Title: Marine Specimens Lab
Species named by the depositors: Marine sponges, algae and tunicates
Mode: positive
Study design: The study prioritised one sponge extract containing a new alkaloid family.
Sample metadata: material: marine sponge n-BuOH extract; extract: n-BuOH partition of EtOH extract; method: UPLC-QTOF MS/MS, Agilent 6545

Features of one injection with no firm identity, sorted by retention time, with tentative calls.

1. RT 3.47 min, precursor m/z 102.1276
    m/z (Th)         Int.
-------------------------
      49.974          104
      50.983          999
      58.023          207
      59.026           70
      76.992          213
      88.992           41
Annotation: Ion formula probably C6H16N+. Much of the strong signal is not assigned to this ion.

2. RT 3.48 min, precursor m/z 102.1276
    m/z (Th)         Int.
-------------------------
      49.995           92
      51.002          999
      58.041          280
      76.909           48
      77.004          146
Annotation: Ion formula C6H16N+; adduct and structure open. Much of the strong signal is not assigned to this ion.

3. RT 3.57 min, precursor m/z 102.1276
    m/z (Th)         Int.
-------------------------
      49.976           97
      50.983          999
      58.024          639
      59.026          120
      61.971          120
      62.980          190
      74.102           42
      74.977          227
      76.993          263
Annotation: Ion formula probably C6H16N+. Much of the strong signal is not assigned to this ion.

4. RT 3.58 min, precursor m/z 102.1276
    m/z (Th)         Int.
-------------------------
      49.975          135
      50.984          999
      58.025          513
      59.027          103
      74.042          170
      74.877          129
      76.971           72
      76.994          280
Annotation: Ion formula probably C6H16N+. Much of the strong signal is not assigned to this ion.

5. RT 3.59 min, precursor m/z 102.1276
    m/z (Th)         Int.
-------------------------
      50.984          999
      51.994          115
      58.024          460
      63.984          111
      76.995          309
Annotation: Ion formula probably C6H16N+. Much of the strong signal is not assigned to this ion.

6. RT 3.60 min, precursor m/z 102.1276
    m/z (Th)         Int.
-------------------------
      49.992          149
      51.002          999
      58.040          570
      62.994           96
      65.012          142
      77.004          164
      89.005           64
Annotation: Ion formula C6H16N+; adduct and structure open. Much of the strong signal is not assigned to this ion.

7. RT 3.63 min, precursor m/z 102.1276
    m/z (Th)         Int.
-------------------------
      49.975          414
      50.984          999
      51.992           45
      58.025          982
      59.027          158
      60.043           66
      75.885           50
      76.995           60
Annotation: Ion formula probably C6H16N+. Much of the strong signal is not assigned to this ion.

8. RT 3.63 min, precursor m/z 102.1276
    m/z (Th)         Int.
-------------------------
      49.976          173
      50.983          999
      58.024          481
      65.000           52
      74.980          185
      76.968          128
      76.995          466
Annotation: Ion formula probably C6H16N+. Much of the strong signal is not assigned to this ion.

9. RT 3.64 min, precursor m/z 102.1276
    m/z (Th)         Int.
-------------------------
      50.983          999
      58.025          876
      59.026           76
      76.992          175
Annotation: Ion formula C6H16N+; adduct and structure open. Much of the strong signal is not assigned to this ion.

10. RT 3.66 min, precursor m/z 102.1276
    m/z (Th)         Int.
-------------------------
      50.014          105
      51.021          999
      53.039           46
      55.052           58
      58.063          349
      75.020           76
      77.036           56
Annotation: Ion formula C6H16N+; adduct and structure open. A better scan would help confirm this. Much of the strong signal is not assigned to this ion.

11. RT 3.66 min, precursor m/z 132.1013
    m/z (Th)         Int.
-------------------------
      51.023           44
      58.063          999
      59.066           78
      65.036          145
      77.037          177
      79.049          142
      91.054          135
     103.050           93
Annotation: Ion formula probably C6H14NO2+. A better scan would help confirm this. Much of the strong signal is not assigned to this ion.

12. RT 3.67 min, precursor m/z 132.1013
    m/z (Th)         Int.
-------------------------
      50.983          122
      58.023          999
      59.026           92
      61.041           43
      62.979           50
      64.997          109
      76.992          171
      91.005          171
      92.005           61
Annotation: Ion formula probably C6H14NO2+. Much of the strong signal is not assigned to this ion.

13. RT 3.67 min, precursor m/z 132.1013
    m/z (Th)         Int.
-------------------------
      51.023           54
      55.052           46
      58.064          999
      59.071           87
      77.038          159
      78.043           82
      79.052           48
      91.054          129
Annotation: Likely formula C6H13NO2 ([M+H]+, ion C6H14NO2+). A better scan would help confirm this.
Fragment ions: 58.064: C3H8N+ (loss of C3H6O2); 51.023: C4H3+ (loss of C2H11NO2)

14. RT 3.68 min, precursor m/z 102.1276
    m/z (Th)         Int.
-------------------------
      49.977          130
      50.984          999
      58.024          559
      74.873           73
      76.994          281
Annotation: Ion formula probably C6H16N+. Much of the strong signal is not assigned to this ion.

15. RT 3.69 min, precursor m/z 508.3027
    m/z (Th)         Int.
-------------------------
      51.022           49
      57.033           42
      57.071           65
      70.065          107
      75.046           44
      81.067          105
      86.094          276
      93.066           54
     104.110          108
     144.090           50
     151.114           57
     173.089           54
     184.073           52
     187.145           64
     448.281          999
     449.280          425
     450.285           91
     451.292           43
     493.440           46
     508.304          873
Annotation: Neutral losses: C2H4O2 to 448.281. By mass alone: 70.065 C4H8N+, 57.071 C4H9+.

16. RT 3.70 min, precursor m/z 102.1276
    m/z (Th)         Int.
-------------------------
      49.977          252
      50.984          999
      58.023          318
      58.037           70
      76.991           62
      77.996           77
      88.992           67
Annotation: Ion formula probably C6H16N+. Much of the strong signal is not assigned to this ion.
